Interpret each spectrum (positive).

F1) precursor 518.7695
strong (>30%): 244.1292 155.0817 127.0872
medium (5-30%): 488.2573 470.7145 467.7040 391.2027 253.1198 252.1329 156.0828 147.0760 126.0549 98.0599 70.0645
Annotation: By mass alone: 147.0760 C5H11N2O3+, 127.0872 C6H11N2O+, 70.0645 C4H8N+. Eluted at 1.6 min.

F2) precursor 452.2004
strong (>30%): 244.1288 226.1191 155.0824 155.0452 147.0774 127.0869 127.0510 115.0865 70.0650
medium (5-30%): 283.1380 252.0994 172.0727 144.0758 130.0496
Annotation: Tentative formulas, best first: C25H30N3O3S+ (93% of fragment height). By mass alone: 144.0758 C5H10N3O2+, 130.0496 C5H8NO3+, 115.0865 C5H11N2O+, 70.0650 C4H8N+. Eluted at 1.7 min.

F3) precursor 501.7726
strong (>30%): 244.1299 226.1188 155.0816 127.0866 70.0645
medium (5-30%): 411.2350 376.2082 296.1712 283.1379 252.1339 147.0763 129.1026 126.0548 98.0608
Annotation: By mass alone: 147.0763 C5H11N2O3+, 129.1026 C6H13N2O+, 98.0608 C5H8NO+, 70.0645 C4H8N+. Eluted at 1.7 min.

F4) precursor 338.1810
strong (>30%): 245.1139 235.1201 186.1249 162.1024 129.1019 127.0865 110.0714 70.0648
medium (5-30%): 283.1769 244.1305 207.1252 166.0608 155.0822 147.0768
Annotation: Ion formula probably C15H24N5O4+. The call may need more than this one scan. Eluted at 1.8 min.
Assigned peaks: 70.0648: C4H8N+; 110.0714: C5H8N3+; 127.0865: C6H11N2O+; 129.1019: C6H13N2O+; 147.0768: C5H11N2O3+; 155.0822: C7H11N2O2+; 162.1024: C9H12N3+; 166.0608: C7H8N3O2+; 244.1305: C10H18N3O4+ (loss of C5H6N2); 283.1769: C13H23N4O3+ (loss of C2HNO)
Ranked candidates for C15H23N5O4 [M+H]+: Kyotorphin, N=C(N)NCCCC(NC(=O)C(N)Cc1ccc(O)cc1)C(=O)O (15%); Arginyltyrosine, N=C(N)NCCCC(N)C(=O)NC(Cc1ccc(O)cc1)C(=O)O (12%); other (73%)

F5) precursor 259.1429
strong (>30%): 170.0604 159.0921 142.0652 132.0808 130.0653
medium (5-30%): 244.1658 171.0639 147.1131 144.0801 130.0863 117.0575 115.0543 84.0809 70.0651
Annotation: Tentative formulas, best first: C15H19N2O2+ (87% of fragment height). By mass alone: 144.0801 C10H10N+, 142.0652 C10H8N+, 132.0808 C9H10N+, 130.0653 C9H8N+, 115.0543 C9H7+, 84.0809 C5H10N+, 70.0651 C4H8N+. Eluted at 1.9 min.

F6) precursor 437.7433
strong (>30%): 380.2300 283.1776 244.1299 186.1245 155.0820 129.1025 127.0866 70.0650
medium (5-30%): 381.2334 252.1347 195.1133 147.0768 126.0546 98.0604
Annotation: By mass alone: 98.0604 C5H8NO+, 70.0650 C4H8N+. Eluted at 1.9 min.

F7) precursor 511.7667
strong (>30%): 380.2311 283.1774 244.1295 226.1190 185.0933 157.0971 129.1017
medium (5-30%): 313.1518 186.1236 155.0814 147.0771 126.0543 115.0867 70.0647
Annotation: By mass alone: 115.0867 C5H11N2O+, 70.0647 C4H8N+. Eluted at 1.9 min.

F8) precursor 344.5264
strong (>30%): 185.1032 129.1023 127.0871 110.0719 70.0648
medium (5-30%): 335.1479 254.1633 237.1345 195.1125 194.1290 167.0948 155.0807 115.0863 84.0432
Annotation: By mass alone: 127.0871 C6H11N2O+, 115.0863 C5H11N2O+, 70.0648 C4H8N+. Eluted at 2.0 min.

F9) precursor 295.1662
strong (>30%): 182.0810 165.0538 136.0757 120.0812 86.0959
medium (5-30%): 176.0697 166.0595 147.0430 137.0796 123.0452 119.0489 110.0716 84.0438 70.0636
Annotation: Tentatively H-Leu-Tyr-OH, CC(C)CC(N)C(=O)NC(Cc1ccc(O)cc1)C(=O)O or a related isomer (C15H22N2O4, [M+H]+). Class: Carboxylic acids and derivatives. Eluted at 2.0 min.
Assigned peaks: 84.0438: C4H6NO+; 86.0959: C5H12N+; 119.0489: C8H7O+; 120.0812: C8H10N+; 136.0757: C8H10NO+; 147.0430: C9H7O2+; 165.0538: C9H9O3+; 176.0697: C10H10NO2+; 182.0810: C9H12NO3+
Ranked candidates for C15H22N2O4 [M+H]+: H-Leu-Tyr-OH, CC(C)CC(N)C(=O)NC(Cc1ccc(O)cc1)C(=O)O (56%); Ile-Tyr, CCC(C)C(N)C(=O)NC(Cc1ccc(O)cc1)C(=O)O (9%); other (35%)

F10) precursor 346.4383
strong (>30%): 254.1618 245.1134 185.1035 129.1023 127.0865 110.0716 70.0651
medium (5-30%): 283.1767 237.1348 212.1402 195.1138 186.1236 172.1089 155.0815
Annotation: By mass alone: 70.0651 C4H8N+. Eluted at 2.1 min.

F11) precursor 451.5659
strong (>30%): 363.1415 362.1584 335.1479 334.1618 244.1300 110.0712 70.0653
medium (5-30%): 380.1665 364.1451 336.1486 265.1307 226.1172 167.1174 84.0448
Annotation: By mass alone: 84.0448 C4H6NO+, 70.0653 C4H8N+. Eluted at 2.1 min.

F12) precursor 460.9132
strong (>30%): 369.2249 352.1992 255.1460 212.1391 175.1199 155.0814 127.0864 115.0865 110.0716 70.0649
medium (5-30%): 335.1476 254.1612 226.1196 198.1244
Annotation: By mass alone: 115.0865 C5H11N2O+, 70.0649 C4H8N+. Eluted at 2.1 min.

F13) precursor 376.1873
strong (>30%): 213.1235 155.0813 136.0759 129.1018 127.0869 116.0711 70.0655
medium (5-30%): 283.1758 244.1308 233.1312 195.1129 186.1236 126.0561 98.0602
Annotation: Likely Tyr-Pro-Pro, NC(Cc1ccc(O)cc1)C(=O)N1CCCC1C(=O)N1CCCC1C(=O)O or a close isomer (C19H25N3O5, [M+H]+). Eluted at 2.2 min.
Assigned peaks: 70.0655: C4H8N+; 98.0602: C5H8NO+; 116.0711: C5H10NO2+; 127.0869: C6H11N2O+; 129.1018: C6H13N2O+; 136.0759: C8H10NO+; 155.0813: C7H11N2O2+; 186.1236: C8H16N3O2+; 195.1129: C10H15N2O2+; 213.1235: C10H17N2O3+; 233.1312: C18H17+
Ranked candidates for C19H25N3O5 [M+H]+: Tyr-Pro-Pro, NC(Cc1ccc(O)cc1)C(=O)N1CCCC1C(=O)N1CCCC1C(=O)O (77%); other (23%)

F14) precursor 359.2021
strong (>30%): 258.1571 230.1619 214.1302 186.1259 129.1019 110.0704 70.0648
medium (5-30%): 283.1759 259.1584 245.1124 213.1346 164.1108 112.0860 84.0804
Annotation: By mass alone: 84.0804 C5H10N+, 70.0648 C4H8N+. Eluted at 2.2 min.

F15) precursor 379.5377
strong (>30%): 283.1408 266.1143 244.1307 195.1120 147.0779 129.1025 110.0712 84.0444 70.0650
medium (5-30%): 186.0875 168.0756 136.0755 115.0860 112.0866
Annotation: By mass alone: 115.0860 C5H11N2O+, 84.0444 C4H6NO+, 70.0650 C4H8N+. Eluted at 2.2 min.

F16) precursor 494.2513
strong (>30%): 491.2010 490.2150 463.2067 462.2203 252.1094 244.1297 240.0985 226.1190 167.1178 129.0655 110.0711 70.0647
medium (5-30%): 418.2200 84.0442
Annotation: Mass differences fit CH5N to 463.2067. By mass alone: 129.0655 C5H9N2O2+, 84.0442 C4H6NO+, 70.0647 C4H8N+. Eluted at 2.3 min.

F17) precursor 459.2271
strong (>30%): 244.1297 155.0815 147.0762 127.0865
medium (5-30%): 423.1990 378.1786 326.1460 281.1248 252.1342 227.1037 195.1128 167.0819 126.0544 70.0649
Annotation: By mass alone: 147.0762 C5H11N2O3+, 70.0649 C4H8N+. Eluted at 2.3 min.

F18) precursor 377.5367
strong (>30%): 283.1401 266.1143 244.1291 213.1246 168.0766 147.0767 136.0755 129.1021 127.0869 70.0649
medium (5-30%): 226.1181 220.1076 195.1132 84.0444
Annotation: By mass alone: 84.0444 C4H6NO+, 70.0649 C4H8N+. Eluted at 2.3 min.

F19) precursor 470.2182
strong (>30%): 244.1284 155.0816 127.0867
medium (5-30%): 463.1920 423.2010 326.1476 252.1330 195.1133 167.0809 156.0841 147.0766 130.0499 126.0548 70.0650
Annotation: By mass alone: 130.0499 C5H8NO3+, 70.0650 C4H8N+. Eluted at 2.3 min.

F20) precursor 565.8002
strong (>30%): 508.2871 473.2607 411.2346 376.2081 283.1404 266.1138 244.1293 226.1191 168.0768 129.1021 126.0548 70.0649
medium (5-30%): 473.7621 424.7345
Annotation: By mass alone: 70.0649 C4H8N+. Eluted at 2.3 min.

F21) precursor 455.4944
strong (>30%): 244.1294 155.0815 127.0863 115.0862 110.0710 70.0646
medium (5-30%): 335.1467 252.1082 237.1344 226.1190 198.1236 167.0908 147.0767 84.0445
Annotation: By mass alone: 115.0862 C5H11N2O+, 84.0445 C4H6NO+, 70.0646 C4H8N+. Eluted at 2.3 min.

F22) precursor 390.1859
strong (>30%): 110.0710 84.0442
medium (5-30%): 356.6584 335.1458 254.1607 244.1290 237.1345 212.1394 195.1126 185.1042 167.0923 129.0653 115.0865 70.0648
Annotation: Mass differences fit C6H10O4 to 244.1290. By mass alone: 129.0653 C5H9N2O2+, 115.0865 C5H11N2O+, 84.0442 C4H6NO+, 70.0648 C4H8N+. Eluted at 2.3 min.

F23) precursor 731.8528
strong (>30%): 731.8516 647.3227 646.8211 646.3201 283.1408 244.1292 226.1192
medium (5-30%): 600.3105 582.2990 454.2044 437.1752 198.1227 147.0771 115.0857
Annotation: By mass alone: 115.0857 C5H11N2O+. Eluted at 2.3 min.

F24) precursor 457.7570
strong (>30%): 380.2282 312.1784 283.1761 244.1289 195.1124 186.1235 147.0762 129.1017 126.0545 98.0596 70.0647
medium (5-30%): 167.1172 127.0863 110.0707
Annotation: By mass alone: 147.0762 C5H11N2O3+, 110.0707 C5H8N3+, 70.0647 C4H8N+. Eluted at 2.4 min.

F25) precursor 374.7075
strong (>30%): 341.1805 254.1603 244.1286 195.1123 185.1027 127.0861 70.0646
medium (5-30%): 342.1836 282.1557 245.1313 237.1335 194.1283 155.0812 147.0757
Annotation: By mass alone: 147.0757 C5H11N2O3+, 70.0646 C4H8N+. Eluted at 2.4 min.

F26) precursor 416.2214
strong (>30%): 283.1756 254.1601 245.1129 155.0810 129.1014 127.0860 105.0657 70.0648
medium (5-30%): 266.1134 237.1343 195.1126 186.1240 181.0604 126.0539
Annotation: By mass alone: 105.0657 C3H9N2O2+, 70.0648 C4H8N+. Eluted at 2.4 min.

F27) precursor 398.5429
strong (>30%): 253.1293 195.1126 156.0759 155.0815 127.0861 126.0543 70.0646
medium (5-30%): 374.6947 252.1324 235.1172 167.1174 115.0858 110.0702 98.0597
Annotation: By mass alone: 115.0858 C5H11N2O+, 70.0646 C4H8N+. Eluted at 2.4 min.

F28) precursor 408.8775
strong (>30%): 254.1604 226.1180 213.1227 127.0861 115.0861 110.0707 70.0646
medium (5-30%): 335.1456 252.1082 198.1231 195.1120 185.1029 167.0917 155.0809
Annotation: By mass alone: 115.0861 C5H11N2O+, 110.0707 C5H8N3+, 70.0646 C4H8N+. Eluted at 2.4 min.

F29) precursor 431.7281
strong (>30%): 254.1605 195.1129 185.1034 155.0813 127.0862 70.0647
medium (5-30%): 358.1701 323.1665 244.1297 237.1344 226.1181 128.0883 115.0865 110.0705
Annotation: By mass alone: 115.0865 C5H11N2O+, 70.0647 C4H8N+. Eluted at 2.4 min.

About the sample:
Organism: Homo sapiens
MS platform: maXis
Preparation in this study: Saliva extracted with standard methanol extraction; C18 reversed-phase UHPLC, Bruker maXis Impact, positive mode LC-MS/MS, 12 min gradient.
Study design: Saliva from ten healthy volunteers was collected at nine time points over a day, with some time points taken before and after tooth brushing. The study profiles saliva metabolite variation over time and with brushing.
Material: saliva
Time: time point 8
Treatment: before tooth brushing
Extract: methanol
Title: SEED - Saliva Metabolomics
Tags: SEED, Saliva
MassIVE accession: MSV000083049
